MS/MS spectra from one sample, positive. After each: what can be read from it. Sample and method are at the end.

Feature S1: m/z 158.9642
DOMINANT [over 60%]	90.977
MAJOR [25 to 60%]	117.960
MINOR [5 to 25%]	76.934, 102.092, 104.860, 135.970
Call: Reads as inorganic or metal-containing ion. It comes off at 7.9 min.

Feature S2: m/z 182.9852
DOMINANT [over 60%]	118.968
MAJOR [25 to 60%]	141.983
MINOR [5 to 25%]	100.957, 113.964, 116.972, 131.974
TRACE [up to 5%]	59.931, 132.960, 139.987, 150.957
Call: Reads as inorganic or metal-containing ion. It comes off at 7.9 min.

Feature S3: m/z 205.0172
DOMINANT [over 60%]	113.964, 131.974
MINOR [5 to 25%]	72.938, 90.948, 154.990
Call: Reads as inorganic or metal-containing ion. It comes off at 7.9 min.

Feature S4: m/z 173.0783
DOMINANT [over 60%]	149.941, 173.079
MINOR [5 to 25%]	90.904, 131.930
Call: Reads as inorganic or metal-containing ion. It comes off at 7.9 min.

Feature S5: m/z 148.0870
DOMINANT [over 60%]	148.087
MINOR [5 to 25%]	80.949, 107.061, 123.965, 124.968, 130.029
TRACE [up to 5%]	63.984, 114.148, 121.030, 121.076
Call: Tentative composition C8H10N3+. It comes off at 8.1 min.

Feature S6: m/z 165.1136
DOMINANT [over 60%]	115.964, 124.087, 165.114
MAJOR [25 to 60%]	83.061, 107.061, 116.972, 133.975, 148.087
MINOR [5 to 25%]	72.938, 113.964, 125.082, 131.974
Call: Tentative composition C8H13N4+. It comes off at 8.1 min.
Peaks: m/z 165.114 C8H13N4+ (precursor); m/z 148.087 C8H10N3+ (loss of NH3); m/z 125.082 C5H9N4+ (loss of C3H4); m/z 124.087 C6H10N3+ (loss of C2H3N); m/z 107.061 C6H7N2+ (loss of C2H6N2); m/z 83.061 C4H7N2+ (loss of C4H6N2)

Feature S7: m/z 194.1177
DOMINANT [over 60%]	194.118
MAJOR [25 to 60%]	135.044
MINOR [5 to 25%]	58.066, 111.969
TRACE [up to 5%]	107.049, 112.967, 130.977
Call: Composition C11H16NO2+; not identified further. A better scan would help confirm this. It comes off at 8.2 min.
Peaks: m/z 194.118 C11H16NO2+ (precursor); m/z 135.044 C8H7O2+ (loss of C3H9N); m/z 107.049 C7H7O+ (loss of C4H9NO); m/z 58.066 C3H8N+ (loss of C8H8O2)
Candidates for C11H16NO2 [M]+, with the chance of each: (4-carboxyphenyl)methyl-trimethylazanium, C[N+](C)(C)Cc1ccc(C(=O)O)cc1: 47%; other: 53%

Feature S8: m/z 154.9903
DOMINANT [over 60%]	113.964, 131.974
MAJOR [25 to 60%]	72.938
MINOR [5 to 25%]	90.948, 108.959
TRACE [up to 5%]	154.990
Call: Reads as inorganic or metal-containing ion. It comes off at 8.2 min.

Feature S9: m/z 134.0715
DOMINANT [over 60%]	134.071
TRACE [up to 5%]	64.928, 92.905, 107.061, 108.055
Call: Ion C7H8N3+, likely [M+H]+ of C7H7N3; structure open. It comes off at 8.2 min.
Peaks: m/z 134.071 C7H8N3+ (precursor); m/z 108.055 C5H6N3+ (loss of C2H2); m/z 107.061 C6H7N2+ (loss of HCN)
Candidates for C7H7N3 [M+H]+, with the chance of each: 5,6-dihydropyrido[3,4-d]pyrimidine, C1=NCCc2cncnc21: 6%; 6-Aminoindazole, Nc1ccc2cn[nH]c2c1: 4%; 1H-indazol-5-amine, Nc1ccc2[nH]ncc2c1: 4%; other: 86%

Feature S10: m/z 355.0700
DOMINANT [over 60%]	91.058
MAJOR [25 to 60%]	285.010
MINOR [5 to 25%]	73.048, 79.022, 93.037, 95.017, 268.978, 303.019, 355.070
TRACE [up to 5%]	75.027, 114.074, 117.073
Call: Reads as siloxane background ion. It comes off at 8.2 min.

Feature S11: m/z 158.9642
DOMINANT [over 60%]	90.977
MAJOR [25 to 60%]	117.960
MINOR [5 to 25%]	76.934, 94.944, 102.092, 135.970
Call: Reads as inorganic or metal-containing ion. It comes off at 8.4 min.

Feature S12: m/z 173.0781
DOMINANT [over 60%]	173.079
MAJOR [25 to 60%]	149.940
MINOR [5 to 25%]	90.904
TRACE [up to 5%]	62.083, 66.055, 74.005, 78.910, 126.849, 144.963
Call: Reads as inorganic or metal-containing ion. A better scan would help confirm this. It comes off at 8.4 min.

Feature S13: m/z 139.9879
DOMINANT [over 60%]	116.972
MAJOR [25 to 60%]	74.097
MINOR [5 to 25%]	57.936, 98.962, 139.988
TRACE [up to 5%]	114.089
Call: Reads as inorganic or metal-containing ion. It comes off at 8.5 min.

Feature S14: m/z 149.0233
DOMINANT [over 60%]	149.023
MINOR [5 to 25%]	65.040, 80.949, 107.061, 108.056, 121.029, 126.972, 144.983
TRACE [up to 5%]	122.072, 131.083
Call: Composition C8H5O3+; not identified further. It comes off at 8.5 min.

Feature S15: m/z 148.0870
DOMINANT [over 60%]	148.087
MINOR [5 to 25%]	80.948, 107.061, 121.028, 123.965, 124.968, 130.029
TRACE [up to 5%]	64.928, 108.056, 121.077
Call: Tentative composition C8H10N3+. It comes off at 8.6 min.

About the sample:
Instrument: Q Exactive
Material: standard mix of sulfamethazine, sulfamethizole, sulfachloropyridazine, amitriptyline, coumarin 314
Run type: standard
Method: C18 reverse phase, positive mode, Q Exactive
Dataset: ONR Primary - Stool and Plasma
Accession: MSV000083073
